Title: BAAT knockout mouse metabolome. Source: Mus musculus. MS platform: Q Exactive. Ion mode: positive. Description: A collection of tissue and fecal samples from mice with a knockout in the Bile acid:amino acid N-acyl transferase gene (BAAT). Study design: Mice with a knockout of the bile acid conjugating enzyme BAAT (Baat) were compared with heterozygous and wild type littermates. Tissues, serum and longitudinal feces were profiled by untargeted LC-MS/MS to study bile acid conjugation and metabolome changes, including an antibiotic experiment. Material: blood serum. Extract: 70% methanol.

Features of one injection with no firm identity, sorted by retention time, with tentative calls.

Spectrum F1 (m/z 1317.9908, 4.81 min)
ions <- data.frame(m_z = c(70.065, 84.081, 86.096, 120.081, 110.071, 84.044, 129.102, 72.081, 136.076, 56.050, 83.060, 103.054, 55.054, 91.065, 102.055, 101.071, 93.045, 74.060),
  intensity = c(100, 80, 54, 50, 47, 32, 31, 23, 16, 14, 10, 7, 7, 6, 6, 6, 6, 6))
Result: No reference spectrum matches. No formula scored well. By mass alone: 110.071 C5H8N3+, 86.096 C5H12N+, 84.081 C5H10N+, 84.044 C4H6NO+, 70.065 C4H8N+. Possible markers: 110.071 (histidine immonium), 86.096 (leucine or isoleucine immonium), 84.081 (lysine or pipecolate immonium).

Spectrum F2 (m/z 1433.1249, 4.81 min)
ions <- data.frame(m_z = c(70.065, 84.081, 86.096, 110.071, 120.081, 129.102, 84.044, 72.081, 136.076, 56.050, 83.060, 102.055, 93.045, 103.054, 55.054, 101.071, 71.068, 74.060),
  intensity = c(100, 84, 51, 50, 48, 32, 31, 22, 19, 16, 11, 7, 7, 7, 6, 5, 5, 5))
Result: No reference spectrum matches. No formula scored well. By mass alone: 129.102 C6H13N2O+, 110.071 C5H8N3+, 86.096 C5H12N+, 84.081 C5H10N+, 70.065 C4H8N+. Possible markers: 110.071 (histidine immonium), 86.096 (leucine or isoleucine immonium), 84.081 (lysine or pipecolate immonium).

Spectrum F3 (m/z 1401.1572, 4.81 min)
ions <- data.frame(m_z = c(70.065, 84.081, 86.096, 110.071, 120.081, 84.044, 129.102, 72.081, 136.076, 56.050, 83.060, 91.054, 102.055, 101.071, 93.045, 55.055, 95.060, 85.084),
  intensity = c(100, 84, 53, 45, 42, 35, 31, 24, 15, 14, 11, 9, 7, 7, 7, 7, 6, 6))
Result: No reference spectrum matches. No formula scored well. By mass alone: 110.071 C5H8N3+, 86.096 C5H12N+, 84.081 C5H10N+, 84.044 C4H6NO+, 70.065 C4H8N+. Possible markers: 110.071 (histidine immonium), 86.096 (leucine or isoleucine immonium), 84.081 (lysine or pipecolate immonium).

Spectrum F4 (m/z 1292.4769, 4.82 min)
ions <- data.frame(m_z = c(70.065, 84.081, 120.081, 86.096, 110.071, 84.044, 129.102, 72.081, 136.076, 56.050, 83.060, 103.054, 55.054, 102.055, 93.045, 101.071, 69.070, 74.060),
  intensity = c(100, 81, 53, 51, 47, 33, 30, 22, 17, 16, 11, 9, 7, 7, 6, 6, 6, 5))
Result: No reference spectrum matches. No formula scored well. By mass alone: 110.071 C5H8N3+, 86.096 C5H12N+, 84.081 C5H10N+, 84.044 C4H6NO+, 70.065 C4H8N+. Possible markers: 110.071 (histidine immonium), 86.096 (leucine or isoleucine immonium), 84.081 (lysine or pipecolate immonium).

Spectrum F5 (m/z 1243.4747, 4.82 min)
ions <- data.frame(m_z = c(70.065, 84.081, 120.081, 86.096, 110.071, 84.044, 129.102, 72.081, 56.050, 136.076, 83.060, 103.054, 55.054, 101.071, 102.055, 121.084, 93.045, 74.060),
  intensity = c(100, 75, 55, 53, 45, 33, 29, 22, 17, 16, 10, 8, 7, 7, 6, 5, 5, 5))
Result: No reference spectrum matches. No formula scored well. By mass alone: 110.071 C5H8N3+, 86.096 C5H12N+, 84.081 C5H10N+, 84.044 C4H6NO+, 70.065 C4H8N+. Possible markers: 110.071 (histidine immonium), 86.096 (leucine or isoleucine immonium), 84.081 (lysine or pipecolate immonium).

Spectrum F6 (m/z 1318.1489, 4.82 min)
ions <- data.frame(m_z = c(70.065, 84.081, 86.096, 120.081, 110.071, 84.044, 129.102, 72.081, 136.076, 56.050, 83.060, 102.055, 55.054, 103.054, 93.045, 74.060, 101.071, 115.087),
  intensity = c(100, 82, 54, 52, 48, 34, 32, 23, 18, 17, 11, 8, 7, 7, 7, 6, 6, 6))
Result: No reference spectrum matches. No formula scored well. By mass alone: 110.071 C5H8N3+, 86.096 C5H12N+, 84.081 C5H10N+, 84.044 C4H6NO+, 70.065 C4H8N+. Possible markers: 110.071 (histidine immonium), 86.096 (leucine or isoleucine immonium), 84.081 (lysine or pipecolate immonium).

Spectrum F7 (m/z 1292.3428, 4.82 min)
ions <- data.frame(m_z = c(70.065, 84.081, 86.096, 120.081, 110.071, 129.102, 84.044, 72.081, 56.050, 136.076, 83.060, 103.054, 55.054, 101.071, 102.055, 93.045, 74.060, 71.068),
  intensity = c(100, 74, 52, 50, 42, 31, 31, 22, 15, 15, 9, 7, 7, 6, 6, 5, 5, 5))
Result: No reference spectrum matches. No formula scored well. By mass alone: 129.102 C6H13N2O+, 110.071 C5H8N3+, 86.096 C5H12N+, 84.081 C5H10N+, 70.065 C4H8N+. Possible markers: 110.071 (histidine immonium), 86.096 (leucine or isoleucine immonium), 84.081 (lysine or pipecolate immonium).

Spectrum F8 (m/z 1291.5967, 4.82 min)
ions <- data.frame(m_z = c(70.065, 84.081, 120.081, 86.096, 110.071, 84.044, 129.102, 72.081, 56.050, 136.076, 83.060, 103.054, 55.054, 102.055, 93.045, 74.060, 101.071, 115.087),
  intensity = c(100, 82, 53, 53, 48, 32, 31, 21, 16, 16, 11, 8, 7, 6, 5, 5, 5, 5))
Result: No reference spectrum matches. No formula scored well. By mass alone: 110.071 C5H8N3+, 86.096 C5H12N+, 84.081 C5H10N+, 84.044 C4H6NO+, 70.065 C4H8N+. Possible markers: 110.071 (histidine immonium), 86.096 (leucine or isoleucine immonium), 84.081 (lysine or pipecolate immonium).

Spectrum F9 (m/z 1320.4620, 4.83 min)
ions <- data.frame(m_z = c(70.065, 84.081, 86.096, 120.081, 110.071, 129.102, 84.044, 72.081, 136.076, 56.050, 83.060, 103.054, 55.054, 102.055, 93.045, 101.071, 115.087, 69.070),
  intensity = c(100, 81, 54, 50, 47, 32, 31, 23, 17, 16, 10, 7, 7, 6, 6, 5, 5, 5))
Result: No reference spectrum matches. No formula scored well. By mass alone: 129.102 C6H13N2O+, 110.071 C5H8N3+, 86.096 C5H12N+, 84.081 C5H10N+, 70.065 C4H8N+. Possible markers: 110.071 (histidine immonium), 86.096 (leucine or isoleucine immonium), 84.081 (lysine or pipecolate immonium).

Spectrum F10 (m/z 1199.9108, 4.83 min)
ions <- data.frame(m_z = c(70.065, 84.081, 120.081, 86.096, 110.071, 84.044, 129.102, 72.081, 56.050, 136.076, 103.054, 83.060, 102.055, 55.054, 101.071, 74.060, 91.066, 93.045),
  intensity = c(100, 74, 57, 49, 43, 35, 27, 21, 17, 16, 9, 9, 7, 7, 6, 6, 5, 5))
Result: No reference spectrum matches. No formula scored well. By mass alone: 110.071 C5H8N3+, 86.096 C5H12N+, 84.081 C5H10N+, 84.044 C4H6NO+, 70.065 C4H8N+. Possible markers: 110.071 (histidine immonium), 86.096 (leucine or isoleucine immonium), 84.081 (lysine or pipecolate immonium).

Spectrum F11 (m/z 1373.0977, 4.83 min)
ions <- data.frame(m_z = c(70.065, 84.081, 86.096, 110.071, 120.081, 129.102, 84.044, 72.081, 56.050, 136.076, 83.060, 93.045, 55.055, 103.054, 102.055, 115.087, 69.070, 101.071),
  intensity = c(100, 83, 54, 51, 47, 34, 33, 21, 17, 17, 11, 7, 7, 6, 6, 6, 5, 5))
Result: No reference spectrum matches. No formula scored well. By mass alone: 129.102 C6H13N2O+, 110.071 C5H8N3+, 86.096 C5H12N+, 84.081 C5H10N+, 70.065 C4H8N+. Possible markers: 110.071 (histidine immonium), 86.096 (leucine or isoleucine immonium), 84.081 (lysine or pipecolate immonium).

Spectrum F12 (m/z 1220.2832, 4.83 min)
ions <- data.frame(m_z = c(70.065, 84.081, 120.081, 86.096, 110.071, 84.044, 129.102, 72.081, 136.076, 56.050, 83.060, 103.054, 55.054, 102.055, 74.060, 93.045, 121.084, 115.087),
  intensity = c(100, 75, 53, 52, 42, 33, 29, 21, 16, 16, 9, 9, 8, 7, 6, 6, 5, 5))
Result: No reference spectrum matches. No formula scored well. By mass alone: 110.071 C5H8N3+, 86.096 C5H12N+, 84.081 C5H10N+, 84.044 C4H6NO+, 70.065 C4H8N+. Possible markers: 110.071 (histidine immonium), 86.096 (leucine or isoleucine immonium), 84.081 (lysine or pipecolate immonium).

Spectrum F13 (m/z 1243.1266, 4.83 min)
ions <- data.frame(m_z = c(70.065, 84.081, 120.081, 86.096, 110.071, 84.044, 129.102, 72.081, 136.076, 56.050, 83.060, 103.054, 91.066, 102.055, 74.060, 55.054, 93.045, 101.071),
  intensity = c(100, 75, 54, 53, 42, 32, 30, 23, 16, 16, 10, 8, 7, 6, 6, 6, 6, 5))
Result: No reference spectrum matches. No formula scored well. By mass alone: 110.071 C5H8N3+, 86.096 C5H12N+, 84.081 C5H10N+, 84.044 C4H6NO+, 70.065 C4H8N+. Possible markers: 110.071 (histidine immonium), 86.096 (leucine or isoleucine immonium), 84.081 (lysine or pipecolate immonium).

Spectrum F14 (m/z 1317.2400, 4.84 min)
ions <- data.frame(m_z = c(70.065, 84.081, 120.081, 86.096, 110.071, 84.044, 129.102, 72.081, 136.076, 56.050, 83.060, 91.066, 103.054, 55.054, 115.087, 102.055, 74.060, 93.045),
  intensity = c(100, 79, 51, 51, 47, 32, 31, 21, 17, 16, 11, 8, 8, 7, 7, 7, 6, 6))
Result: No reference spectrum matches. No formula scored well. By mass alone: 110.071 C5H8N3+, 86.096 C5H12N+, 84.081 C5H10N+, 84.044 C4H6NO+, 70.065 C4H8N+. Possible markers: 110.071 (histidine immonium), 86.096 (leucine or isoleucine immonium), 84.081 (lysine or pipecolate immonium).

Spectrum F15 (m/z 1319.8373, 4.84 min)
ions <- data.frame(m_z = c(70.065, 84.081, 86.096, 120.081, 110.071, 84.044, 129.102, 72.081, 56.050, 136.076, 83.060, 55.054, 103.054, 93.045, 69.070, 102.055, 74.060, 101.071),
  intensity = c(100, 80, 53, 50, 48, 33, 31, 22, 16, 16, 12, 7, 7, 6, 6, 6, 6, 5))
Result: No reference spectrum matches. No formula scored well. By mass alone: 110.071 C5H8N3+, 86.096 C5H12N+, 84.081 C5H10N+, 84.044 C4H6NO+, 70.065 C4H8N+. Possible markers: 110.071 (histidine immonium), 86.096 (leucine or isoleucine immonium), 84.081 (lysine or pipecolate immonium).

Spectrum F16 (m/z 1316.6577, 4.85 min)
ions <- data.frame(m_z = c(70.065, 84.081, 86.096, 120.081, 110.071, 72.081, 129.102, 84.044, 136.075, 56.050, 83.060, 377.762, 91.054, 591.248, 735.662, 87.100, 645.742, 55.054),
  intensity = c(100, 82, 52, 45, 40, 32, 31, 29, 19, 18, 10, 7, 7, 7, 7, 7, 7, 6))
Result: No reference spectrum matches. No formula scored well. By mass alone: 110.071 C5H8N3+, 86.096 C5H12N+, 84.081 C5H10N+, 72.081 C4H10N+, 70.065 C4H8N+. Possible markers: 110.071 (histidine immonium), 86.096 (leucine or isoleucine immonium), 84.081 (lysine or pipecolate immonium).

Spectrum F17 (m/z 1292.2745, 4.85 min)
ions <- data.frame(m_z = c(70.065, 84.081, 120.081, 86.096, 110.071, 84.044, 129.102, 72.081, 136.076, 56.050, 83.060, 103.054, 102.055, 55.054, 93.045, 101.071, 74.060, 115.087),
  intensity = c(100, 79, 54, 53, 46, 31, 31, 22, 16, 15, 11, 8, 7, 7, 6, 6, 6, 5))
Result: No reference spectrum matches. No formula scored well. By mass alone: 110.071 C5H8N3+, 86.096 C5H12N+, 84.081 C5H10N+, 84.044 C4H6NO+, 70.065 C4H8N+. Possible markers: 110.071 (histidine immonium), 86.096 (leucine or isoleucine immonium), 84.081 (lysine or pipecolate immonium).

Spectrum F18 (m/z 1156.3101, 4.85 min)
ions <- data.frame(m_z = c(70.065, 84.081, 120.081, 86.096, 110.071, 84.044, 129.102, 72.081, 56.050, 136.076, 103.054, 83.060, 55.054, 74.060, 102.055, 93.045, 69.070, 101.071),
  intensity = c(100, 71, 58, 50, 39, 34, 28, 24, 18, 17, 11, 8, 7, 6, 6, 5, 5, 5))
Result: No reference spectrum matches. No formula scored well. By mass alone: 110.071 C5H8N3+, 86.096 C5H12N+, 84.081 C5H10N+, 84.044 C4H6NO+, 70.065 C4H8N+. Possible markers: 110.071 (histidine immonium), 86.096 (leucine or isoleucine immonium), 84.081 (lysine or pipecolate immonium).

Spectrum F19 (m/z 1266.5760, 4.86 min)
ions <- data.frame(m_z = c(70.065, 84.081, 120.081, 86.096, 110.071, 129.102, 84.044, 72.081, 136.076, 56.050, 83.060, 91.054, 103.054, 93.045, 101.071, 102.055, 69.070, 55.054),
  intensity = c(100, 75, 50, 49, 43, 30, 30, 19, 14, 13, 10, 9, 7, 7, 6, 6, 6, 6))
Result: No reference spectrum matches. No formula scored well. By mass alone: 129.102 C6H13N2O+, 110.071 C5H8N3+, 86.096 C5H12N+, 84.081 C5H10N+, 70.065 C4H8N+. Possible markers: 110.071 (histidine immonium), 86.096 (leucine or isoleucine immonium), 84.081 (lysine or pipecolate immonium).

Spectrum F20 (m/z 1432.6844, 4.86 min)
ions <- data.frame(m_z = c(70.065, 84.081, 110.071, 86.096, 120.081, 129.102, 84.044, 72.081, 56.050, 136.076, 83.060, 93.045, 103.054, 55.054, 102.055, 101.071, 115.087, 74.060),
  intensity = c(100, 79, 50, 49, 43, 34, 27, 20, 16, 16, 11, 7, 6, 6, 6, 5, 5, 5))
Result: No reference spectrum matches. No formula scored well. By mass alone: 129.102 C6H13N2O+, 110.071 C5H8N3+, 86.096 C5H12N+, 84.081 C5H10N+, 70.065 C4H8N+. Possible markers: 110.071 (histidine immonium), 86.096 (leucine or isoleucine immonium), 84.081 (lysine or pipecolate immonium).

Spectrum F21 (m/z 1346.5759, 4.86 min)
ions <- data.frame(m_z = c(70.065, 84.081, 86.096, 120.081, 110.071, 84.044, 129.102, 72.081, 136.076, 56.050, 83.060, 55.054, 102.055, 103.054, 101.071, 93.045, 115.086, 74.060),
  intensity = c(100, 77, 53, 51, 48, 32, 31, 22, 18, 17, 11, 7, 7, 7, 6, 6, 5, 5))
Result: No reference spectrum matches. No formula scored well. By mass alone: 110.071 C5H8N3+, 86.096 C5H12N+, 84.081 C5H10N+, 84.044 C4H6NO+, 70.065 C4H8N+. Possible markers: 110.071 (histidine immonium), 86.096 (leucine or isoleucine immonium), 84.081 (lysine or pipecolate immonium).

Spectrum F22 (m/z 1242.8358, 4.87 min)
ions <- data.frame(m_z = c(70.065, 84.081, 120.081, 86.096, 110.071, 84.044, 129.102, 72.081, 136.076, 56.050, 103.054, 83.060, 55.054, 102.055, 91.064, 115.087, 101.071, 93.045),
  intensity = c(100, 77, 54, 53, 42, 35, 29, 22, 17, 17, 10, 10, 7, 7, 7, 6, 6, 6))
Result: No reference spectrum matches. No formula scored well. By mass alone: 110.071 C5H8N3+, 86.096 C5H12N+, 84.081 C5H10N+, 84.044 C4H6NO+, 70.065 C4H8N+. Possible markers: 110.071 (histidine immonium), 86.096 (leucine or isoleucine immonium), 84.081 (lysine or pipecolate immonium).

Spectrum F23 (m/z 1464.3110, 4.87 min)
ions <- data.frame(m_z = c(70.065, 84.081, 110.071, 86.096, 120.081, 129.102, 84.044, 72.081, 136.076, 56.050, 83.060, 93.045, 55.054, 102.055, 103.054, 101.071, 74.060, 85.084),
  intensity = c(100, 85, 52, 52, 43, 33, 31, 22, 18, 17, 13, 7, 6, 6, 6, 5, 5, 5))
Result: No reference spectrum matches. No formula scored well. By mass alone: 129.102 C6H13N2O+, 110.071 C5H8N3+, 86.096 C5H12N+, 84.081 C5H10N+, 70.065 C4H8N+. Possible markers: 110.071 (histidine immonium), 86.096 (leucine or isoleucine immonium), 84.081 (lysine or pipecolate immonium).

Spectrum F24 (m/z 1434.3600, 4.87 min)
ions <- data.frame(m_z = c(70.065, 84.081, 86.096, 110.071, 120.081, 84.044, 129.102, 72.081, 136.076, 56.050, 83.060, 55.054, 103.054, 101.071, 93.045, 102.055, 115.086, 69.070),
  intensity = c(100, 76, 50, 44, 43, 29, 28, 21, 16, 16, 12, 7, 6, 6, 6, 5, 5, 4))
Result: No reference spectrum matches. No formula scored well. By mass alone: 110.071 C5H8N3+, 86.096 C5H12N+, 84.081 C5H10N+, 84.044 C4H6NO+, 70.065 C4H8N+. Possible markers: 110.071 (histidine immonium), 86.096 (leucine or isoleucine immonium), 84.081 (lysine or pipecolate immonium).

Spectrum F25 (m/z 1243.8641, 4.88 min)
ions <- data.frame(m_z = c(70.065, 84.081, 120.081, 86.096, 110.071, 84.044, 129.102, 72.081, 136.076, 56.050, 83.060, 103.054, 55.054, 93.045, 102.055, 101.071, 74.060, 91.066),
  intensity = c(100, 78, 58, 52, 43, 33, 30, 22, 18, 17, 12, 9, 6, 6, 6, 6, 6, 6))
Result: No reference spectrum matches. No formula scored well. By mass alone: 110.071 C5H8N3+, 86.096 C5H12N+, 84.081 C5H10N+, 84.044 C4H6NO+, 70.065 C4H8N+. Possible markers: 110.071 (histidine immonium), 86.096 (leucine or isoleucine immonium), 84.081 (lysine or pipecolate immonium).
